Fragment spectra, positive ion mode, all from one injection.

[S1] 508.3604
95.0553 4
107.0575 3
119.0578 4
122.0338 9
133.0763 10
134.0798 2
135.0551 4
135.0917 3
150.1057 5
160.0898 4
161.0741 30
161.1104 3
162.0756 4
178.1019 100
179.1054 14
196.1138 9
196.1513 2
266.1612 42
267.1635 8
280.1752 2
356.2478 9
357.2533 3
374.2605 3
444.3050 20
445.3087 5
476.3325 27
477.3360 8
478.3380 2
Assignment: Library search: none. No confident formula. Losses from the precursor: CH4O to 476.3325. By mass alone: 133.0763 C8H9N2+. Observed at 3.3 min.

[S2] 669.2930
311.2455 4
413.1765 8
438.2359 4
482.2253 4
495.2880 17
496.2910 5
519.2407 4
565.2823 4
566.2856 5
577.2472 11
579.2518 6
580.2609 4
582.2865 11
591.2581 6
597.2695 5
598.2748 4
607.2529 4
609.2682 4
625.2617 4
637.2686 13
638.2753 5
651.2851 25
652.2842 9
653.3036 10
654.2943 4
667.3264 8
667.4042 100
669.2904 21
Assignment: The ion is C37H41N4O8+. This scan alone may not settle the call. Observed at 3.8 min.

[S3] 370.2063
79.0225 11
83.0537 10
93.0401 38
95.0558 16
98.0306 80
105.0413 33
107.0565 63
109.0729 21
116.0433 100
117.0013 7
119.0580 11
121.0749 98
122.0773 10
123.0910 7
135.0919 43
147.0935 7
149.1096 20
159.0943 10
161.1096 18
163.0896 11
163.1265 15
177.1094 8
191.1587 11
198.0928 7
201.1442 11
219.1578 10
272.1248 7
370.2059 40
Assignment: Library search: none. No confident formula. By mass alone: 135.0919 C8H11N2+. Observed at 2.9 min.

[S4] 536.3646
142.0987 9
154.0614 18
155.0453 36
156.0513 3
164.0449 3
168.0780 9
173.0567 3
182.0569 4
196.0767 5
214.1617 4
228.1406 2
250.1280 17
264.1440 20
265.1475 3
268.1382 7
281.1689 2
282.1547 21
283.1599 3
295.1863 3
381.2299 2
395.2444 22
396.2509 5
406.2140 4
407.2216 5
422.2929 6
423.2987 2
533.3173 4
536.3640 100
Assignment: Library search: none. No confident formula. By mass alone: 164.0449 C7H6N3O2+, 155.0453 C6H7N2O3+, 154.0614 C6H8N3O2+. Observed at 1.0 min.

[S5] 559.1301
207.0159 1
209.0139 1
223.0460 7 C6H9ClN6Na+
224.0461 5
225.0415 7
226.0270 2
227.0254 5
266.9863 2
268.9823 2
281.0339 2
283.0347 3
284.9955 5
285.0272 1
285.9972 2
286.9946 6 C10H5ClN4NaO3+
299.0479 7
300.0497 3
301.0470 8
302.0439 1
355.0616 3
356.0619 4 C18H15ClN3OS+
357.0583 12
358.0580 4
359.0600 2
372.0988 1
373.0863 2
557.2480 4
559.1291 100 C26H25ClN6NaO3S+ (precursor)
Assignment: Tentative composition C26H25ClN6NaO3S+. This scan alone may not settle the call. Confidence 0.74. Observed at 5.0 min.
Possible structures for C26H25ClN6O3S [M+Na]+ (probability): N#CCCN(C1CCCC1)S(=O)(=O)c1ccc(Nc2ncc3c(n2)-c2ccc(Cl)cc2NC(=O)C3)cc1 8% | [C-]#[N+]CCN(C1CCCC1)S(=O)(=O)c1ccc(Nc2ncc3c(n2)-c2ccc(Cl)cc2NC(=O)C3)cc1 3% | none of these 89%

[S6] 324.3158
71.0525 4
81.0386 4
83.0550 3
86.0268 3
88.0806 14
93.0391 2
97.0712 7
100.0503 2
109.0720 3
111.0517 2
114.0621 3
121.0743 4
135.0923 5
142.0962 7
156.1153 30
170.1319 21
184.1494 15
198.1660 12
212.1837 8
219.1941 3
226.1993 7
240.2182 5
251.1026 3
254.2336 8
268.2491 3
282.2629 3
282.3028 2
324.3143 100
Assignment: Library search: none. No confident formula. By mass alone: 100.0503 C3H6N3O+. Observed at 5.0 min.

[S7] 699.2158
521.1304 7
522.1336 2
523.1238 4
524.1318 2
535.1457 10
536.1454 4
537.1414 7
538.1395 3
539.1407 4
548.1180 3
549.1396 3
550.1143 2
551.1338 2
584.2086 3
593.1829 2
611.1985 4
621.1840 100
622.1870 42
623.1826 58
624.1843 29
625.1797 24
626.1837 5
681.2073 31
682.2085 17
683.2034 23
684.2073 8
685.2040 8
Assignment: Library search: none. Candidate ion formulas, none certain: C29H36FN4O15+ (85% of fragment height). Top candidate: [M+H]+ of C29H35FN4O15. If C29H36FN4O15+: fragments: 681.2073 C29H34FN4O14+, 624.1843 C27H31FN3O13+, 621.1840 C27H30FN4O12+. Losses from the precursor: C2H5NO2 to 624.1843. Observed at 4.2 min.

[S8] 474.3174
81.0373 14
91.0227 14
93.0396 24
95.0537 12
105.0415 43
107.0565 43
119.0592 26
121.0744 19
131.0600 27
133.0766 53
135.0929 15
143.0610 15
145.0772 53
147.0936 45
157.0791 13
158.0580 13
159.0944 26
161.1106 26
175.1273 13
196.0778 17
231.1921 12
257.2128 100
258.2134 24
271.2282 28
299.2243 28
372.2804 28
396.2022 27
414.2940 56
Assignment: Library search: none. No confident formula. By mass alone: 133.0766 C8H9N2+, 131.0600 C8H7N2+. Observed at 4.7 min.

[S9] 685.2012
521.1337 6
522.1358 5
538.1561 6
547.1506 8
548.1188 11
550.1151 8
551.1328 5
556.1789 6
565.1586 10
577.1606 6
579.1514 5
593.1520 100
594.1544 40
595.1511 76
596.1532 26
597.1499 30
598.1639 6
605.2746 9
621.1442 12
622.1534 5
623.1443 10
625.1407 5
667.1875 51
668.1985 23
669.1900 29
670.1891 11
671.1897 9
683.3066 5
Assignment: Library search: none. Candidate ion formulas, none certain: C28H34FN4O15+ (87% of fragment height). Top candidate: [M+H]+ of C28H33FN4O15. If C28H34FN4O15+: main product ions: 667.1875 C28H32FN4O14+, 625.1407 C25H26FN4O14+, 623.1443 C25H27N4O15+, 622.1534 C26H28N3O15+, 577.1606 C21H29N4O15+, 548.1188 C25H23FNO12+, 547.1506 C20H27N4O14+, 521.1337 C27H22FN2O8+. Observed at 3.7 min.

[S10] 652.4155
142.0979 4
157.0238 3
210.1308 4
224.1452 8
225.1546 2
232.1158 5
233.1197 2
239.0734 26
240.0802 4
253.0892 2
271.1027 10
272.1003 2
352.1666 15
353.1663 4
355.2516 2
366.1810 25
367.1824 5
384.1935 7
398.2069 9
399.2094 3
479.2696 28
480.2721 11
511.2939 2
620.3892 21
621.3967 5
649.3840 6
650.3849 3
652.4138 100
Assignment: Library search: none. No confident formula. Losses from the precursor: CH4O to 620.3892. By mass alone: 142.0979 C6H12N3O+. Observed at 0.9 min.

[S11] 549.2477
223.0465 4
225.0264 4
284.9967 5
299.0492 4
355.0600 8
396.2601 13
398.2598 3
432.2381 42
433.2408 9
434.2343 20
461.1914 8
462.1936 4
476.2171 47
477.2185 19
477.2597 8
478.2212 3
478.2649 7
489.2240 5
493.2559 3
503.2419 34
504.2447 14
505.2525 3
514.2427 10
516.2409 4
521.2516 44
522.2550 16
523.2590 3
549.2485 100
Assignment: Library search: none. No confident formula. Losses from the precursor: CO to 521.2516, CH2O2 to 503.2419. Observed at 4.9 min.

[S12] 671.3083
493.2335 5 C28H33N2O6+
566.2458 5
593.2745 100 C35H37N4O5+ (C2H6O3 lost)
594.2762 32
595.2712 6
602.0209 5
621.2697 17 C36H37N4O6+ (CH6O2 lost)
622.2779 8
640.2656 6 C36H38N3O8+ (CH5N lost)
653.2985 88 C37H41N4O7+ (H2O lost)
654.3010 41
655.3000 12
671.3068 83 C37H43N4O8+ (precursor)
Assignment: Tentative composition C37H43N4O8+. Confidence 0.65. Observed at 2.0 min.

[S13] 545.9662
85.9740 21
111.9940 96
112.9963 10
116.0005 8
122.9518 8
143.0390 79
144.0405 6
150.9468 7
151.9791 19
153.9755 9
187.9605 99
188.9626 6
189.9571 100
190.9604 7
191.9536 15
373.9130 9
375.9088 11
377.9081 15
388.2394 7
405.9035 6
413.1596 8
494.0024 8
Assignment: Likely inorganic or metal-containing ion. Confidence 0.80. Observed at 2.7 min.

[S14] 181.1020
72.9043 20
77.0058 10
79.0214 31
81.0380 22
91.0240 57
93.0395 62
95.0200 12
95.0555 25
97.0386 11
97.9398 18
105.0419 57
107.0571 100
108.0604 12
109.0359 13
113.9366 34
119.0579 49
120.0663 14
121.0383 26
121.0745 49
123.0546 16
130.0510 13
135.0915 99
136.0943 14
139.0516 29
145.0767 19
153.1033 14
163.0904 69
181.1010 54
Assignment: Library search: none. No confident formula. Losses from the precursor: H2O to 163.0904. Observed at 0.5 min.

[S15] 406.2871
120.0136 7
159.0963 4
374.2590 100 C25H32N3+ (CH4O lost)
375.2626 33
377.2245 6
406.2858 55 C26H36N3O+ (precursor)
Assignment: Tentatively CCCC1CCCCCCCc2cc1c(CC=C1N=C(c3ccc[nH]3)C=C1OC)[nH]2 or a related isomer (C26H35N3O, [M+H]+). Confidence 0.50. Observed at 3.4 min.

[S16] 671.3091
552.2328 3 C29H34N3O8+
558.3724 3
564.2611 3
565.2407 3 C30H35N3O8+•
573.2454 3 C32H35N3O7+•
577.2769 3
579.2596 17 C34H35N4O5+ (C3H8O3 lost)
580.2689 7 C36H38NO6+ (CH5N3O2 lost)
581.2800 3
597.2720 3
598.2808 9 C36H40NO7+ (CH3N3O lost)
599.2823 7
600.2905 3
607.2559 15 C35H35N4O6+ (C2H8O2 lost)
608.2596 5
619.2523 3
625.2602 4
626.2683 3
633.2709 4
637.2600 5
639.2748 4
640.2849 3
651.2773 8
653.2990 26 C37H41N4O7+ (H2O lost)
654.2986 12
655.2924 4
669.2998 5
671.3074 100 C37H43N4O8+ (precursor)
Assignment: C37H43N4O8+; most likely C37H42N4O8 as [M+H]+. No structure assigned. Confidence 0.90. Observed at 4.1 min.

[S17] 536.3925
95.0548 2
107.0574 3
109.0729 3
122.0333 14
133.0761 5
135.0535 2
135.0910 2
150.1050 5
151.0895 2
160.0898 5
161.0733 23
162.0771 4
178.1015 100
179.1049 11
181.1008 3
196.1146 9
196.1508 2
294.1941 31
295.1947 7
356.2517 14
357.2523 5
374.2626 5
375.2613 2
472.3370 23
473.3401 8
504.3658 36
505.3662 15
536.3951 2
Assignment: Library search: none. No confident formula. Losses from the precursor: CH4O to 504.3658. By mass alone: 133.0761 C8H9N2+. Observed at 4.1 min.

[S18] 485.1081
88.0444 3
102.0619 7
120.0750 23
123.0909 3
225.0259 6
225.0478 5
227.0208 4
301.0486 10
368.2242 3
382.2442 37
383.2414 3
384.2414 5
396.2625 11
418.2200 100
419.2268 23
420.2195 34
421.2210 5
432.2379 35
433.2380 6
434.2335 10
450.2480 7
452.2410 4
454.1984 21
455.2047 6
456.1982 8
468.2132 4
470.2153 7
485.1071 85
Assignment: Likely siloxane background ion. This scan alone may not settle the call. Confidence 0.93. Observed at 4.0 min.

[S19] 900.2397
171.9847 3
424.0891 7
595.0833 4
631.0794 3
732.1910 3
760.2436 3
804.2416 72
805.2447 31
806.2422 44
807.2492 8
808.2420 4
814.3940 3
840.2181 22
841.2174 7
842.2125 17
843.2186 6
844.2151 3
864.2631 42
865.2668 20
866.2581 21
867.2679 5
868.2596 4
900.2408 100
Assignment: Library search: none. No confident formula. Losses from the precursor: HCl to 864.2631, C2H4O2 to 840.2181. Observed at 2.4 min.

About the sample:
Sample origin: Moorena bouillonii
MS platform: impact HD
Material: cyanobacterial biomass
Extract: dichloromethane-methanol (2:1)
Latitude and longitude as deposited: 5.43 S, 150.10 E
Shrimp association: shrimp
Setting: Papua New Guinea
Title: Moorena bouillonii extracts
